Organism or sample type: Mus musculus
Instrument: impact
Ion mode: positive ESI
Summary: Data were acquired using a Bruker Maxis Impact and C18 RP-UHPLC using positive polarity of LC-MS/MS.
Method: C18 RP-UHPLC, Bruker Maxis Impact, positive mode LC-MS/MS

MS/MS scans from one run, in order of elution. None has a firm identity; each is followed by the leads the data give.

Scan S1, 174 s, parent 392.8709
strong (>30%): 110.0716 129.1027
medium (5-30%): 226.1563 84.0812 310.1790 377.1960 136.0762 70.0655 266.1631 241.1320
Fragments with one fitting formula: 84.0812 C5H10N+, 70.0655 C4H8N+. Often a marker: 84.0812 (lysine or pipecolate immonium), 70.0655 (proline immonium); isomers are possible.

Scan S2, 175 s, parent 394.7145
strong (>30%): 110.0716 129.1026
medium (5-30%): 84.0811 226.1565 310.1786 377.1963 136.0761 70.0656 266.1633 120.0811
Fragments with one fitting formula: 84.0811 C5H10N+, 70.0656 C4H8N+. Often a marker: 84.0811 (lysine or pipecolate immonium), 70.0656 (proline immonium); isomers are possible.

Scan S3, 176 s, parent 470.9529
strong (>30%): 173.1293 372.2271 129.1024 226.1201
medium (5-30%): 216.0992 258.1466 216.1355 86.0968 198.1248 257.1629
Fragments with one fitting formula: 86.0968 C5H12N+. Often a marker: 86.0968 (leucine or isoleucine immonium); isomers are possible.

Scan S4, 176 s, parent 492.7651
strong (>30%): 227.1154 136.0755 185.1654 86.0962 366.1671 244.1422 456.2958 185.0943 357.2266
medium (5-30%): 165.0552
Fragments with one fitting formula: 86.0962 C5H12N+. Often a marker: 86.0962 (leucine or isoleucine immonium); isomers are possible.

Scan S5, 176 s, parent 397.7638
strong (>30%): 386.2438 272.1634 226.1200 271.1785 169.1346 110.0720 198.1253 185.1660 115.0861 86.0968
Fragments with one fitting formula: 115.0861 C5H11N2O+, 86.0968 C5H12N+. Often a marker: 86.0968 (leucine or isoleucine immonium); isomers are possible.

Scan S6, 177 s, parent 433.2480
strong (>30%): 120.0809 219.1506 116.0706 [C5H10NO2+] 187.1087
medium (5-30%): 247.1456 [C19H19+] 121.0845 220.1539 248.1501 86.0970 [C5H12N+] 129.1035
[M+H]+ of C22H32N4O5; a weak lead is CC(NC(=O)C(NC(=O)C(N)Cc1ccccc1)C(C)C)C(=O)N1CCCC1C(=O)O or something close to it. Class: Polypeptides. A better scan would help confirm this.
Ranked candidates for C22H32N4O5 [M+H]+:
  CC(NC(=O)C(NC(=O)C(N)Cc1ccccc1)C(C)C)C(=O)N1CCCC1C(=O)O, p=65%
  none of these, p=35%

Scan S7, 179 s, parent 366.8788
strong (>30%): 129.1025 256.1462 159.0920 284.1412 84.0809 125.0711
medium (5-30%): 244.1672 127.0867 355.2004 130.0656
Fragments with one fitting formula: 84.0809 C5H10N+. Often a marker: 84.0809 (lysine or pipecolate immonium); isomers are possible.

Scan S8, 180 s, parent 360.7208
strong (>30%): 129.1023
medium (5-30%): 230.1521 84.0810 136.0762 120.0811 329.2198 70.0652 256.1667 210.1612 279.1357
Fragments with one fitting formula: 84.0810 C5H10N+, 70.0652 C4H8N+. Often a marker: 84.0810 (lysine or pipecolate immonium), 70.0652 (proline immonium); isomers are possible.
